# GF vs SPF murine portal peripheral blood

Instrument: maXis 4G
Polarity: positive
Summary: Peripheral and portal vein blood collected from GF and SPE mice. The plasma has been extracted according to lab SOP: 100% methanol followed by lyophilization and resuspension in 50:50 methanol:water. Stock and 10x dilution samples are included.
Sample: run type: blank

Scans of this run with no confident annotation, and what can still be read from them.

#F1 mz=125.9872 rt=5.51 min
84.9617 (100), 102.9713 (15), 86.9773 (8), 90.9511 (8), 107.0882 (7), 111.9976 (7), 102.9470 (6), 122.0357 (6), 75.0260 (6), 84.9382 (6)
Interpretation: Reads as calcium adduct ion (CaC3H4NO2+). (p = 0.85)

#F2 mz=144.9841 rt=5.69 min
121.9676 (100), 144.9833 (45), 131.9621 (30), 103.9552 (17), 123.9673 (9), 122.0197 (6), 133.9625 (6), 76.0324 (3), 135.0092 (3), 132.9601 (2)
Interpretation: Ion formula probably C5H2N2NaS+. The call may need more than this one scan. Much of the strong signal is not assigned to this ion.

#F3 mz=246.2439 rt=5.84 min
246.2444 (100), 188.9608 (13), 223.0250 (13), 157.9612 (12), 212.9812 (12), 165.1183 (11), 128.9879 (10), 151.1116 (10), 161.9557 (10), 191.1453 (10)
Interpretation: Ion formula probably C14H32NO2+. A better scan would help confirm this.

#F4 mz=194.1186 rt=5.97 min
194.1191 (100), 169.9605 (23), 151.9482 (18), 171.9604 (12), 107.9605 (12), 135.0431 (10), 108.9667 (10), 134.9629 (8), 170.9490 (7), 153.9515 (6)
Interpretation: Ion formula probably C11H16NO2+. A better scan would help confirm this.

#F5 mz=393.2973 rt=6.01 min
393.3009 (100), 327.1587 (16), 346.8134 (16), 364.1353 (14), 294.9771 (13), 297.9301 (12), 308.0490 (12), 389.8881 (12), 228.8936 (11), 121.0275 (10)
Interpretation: Ion formula probably C22H42NaO4+. Another ion of the same compound would help confirm this. Much of the strong signal is not assigned to this ion.

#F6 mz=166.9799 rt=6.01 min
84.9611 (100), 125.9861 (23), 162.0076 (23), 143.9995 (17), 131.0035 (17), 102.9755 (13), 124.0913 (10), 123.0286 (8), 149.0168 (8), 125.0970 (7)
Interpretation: Reads as iron adduct ion (FeC6H7O2+). A better scan would help confirm this. (p = 0.88)

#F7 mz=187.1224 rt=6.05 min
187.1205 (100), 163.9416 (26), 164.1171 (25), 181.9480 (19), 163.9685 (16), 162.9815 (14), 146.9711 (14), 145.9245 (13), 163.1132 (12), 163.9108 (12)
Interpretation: No formula scored well. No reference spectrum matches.

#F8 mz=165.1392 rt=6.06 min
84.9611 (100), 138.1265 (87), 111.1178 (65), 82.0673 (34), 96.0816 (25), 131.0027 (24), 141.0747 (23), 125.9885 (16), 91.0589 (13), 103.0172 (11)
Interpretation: Ion formula C10H17N2+; adduct and structure open. A better scan would help confirm this. Much of the strong signal is not assigned to this ion.

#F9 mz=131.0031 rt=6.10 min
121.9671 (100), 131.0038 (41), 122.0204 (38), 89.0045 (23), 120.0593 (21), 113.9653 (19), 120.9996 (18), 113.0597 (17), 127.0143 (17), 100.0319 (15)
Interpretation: Likely inorganic or metal-containing ion. A better scan would help confirm this. (p = 0.76)

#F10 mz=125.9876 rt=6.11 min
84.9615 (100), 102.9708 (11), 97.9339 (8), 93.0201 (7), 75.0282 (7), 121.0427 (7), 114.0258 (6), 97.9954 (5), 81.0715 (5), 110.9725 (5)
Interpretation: Ion formula probably C3H6Cl2N+. A better scan would help confirm this. (p = 0.66).
Peaks:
- 84.9615 CH3Cl2+ (C2H3N lost)

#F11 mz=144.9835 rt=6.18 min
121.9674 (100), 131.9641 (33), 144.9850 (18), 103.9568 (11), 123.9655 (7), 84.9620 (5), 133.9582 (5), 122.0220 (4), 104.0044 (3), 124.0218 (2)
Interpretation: Likely inorganic or metal-containing ion. (p = 0.80)

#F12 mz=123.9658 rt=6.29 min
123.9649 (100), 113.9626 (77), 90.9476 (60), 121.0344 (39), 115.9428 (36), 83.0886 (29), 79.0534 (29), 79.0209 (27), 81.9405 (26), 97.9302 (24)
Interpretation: Likely inorganic or metal-containing ion. (p = 0.65)

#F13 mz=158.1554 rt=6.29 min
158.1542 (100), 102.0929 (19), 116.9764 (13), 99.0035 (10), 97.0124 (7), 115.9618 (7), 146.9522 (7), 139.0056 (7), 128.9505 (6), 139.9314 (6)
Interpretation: Neutral losses: C4H8 to 102.0929. No formula scored well. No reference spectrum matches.

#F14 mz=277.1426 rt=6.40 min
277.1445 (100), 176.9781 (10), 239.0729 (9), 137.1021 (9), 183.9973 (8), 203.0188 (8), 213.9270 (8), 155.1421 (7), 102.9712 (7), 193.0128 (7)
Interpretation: Ion formula probably C14H22NaO4+. Another ion of the same compound would help confirm this.

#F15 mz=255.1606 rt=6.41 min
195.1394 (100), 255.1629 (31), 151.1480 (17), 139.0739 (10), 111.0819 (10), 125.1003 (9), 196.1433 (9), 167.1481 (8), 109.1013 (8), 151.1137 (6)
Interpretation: Ion C14H23O4+, likely [M+H]+ of C14H22O4; structure open. A better scan would help confirm this. (p = 0.75).
Peaks:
- 255.1629 C14H23O4+ precursor
- 195.1394 C12H19O2+ (C2H4O2 lost)
- 111.0819 C7H11O+
- 109.1013 C8H13+
